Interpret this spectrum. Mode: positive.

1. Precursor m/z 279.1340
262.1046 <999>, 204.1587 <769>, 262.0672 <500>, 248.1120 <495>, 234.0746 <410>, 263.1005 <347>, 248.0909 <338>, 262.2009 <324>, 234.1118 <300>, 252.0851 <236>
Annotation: Mass differences fit CH5N to 248.0909, CH3NO to 234.1118, C2H7N to 234.0746. Tentative composition C14H19N2O4+. Another ion of the same compound would help confirm this. Retention time: 1.2 min.

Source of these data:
Source given for the study: environmental samples
Instrument: LTQ Orbitrap Elite
Material: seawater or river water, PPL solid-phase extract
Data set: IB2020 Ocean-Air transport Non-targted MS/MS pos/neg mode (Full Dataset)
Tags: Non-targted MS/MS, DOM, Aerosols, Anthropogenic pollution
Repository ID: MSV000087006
